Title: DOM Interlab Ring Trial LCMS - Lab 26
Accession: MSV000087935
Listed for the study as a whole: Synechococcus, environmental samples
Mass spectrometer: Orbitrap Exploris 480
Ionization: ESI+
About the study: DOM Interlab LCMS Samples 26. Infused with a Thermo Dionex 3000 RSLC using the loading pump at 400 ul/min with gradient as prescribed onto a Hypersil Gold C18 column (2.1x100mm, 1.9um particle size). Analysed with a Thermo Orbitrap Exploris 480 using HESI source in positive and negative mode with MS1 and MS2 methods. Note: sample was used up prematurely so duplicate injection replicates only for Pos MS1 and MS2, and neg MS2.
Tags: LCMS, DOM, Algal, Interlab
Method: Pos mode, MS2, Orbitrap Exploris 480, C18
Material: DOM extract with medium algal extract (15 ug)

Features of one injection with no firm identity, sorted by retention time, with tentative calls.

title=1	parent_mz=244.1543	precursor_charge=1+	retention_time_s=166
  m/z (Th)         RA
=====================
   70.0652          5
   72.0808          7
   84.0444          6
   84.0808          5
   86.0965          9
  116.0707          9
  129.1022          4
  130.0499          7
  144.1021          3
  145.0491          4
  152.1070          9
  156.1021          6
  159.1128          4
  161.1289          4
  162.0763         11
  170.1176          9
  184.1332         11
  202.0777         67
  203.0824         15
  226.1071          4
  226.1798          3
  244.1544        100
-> Composition C12H22NO4+; not identified further.

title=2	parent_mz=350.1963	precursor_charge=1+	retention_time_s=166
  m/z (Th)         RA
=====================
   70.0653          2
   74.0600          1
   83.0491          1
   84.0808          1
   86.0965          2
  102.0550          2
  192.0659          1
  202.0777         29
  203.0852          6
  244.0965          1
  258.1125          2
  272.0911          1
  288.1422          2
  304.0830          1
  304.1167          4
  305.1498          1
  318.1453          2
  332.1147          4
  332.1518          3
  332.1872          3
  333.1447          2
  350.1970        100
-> Best ion formula, uncertain: C19H28NO5+.
Peak assignments: 350.1970 C19H28NO5+ precursor; 192.0659 C10H10NO3+; 102.0550 C4H8NO2+; 86.0965 C5H12N+; 84.0808 C5H10N+; 83.0491 C5H7O+; 74.0600 C3H8NO+; 70.0653 C4H8N+

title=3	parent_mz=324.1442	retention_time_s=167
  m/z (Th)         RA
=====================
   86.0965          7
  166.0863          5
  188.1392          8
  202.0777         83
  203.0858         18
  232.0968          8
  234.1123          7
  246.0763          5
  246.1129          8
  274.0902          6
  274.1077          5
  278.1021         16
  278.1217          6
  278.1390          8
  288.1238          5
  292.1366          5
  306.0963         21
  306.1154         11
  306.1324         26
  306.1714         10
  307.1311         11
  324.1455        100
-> Best ion formula, uncertain: C16H22NO6+. This spectrum alone may not be enough to confirm it.
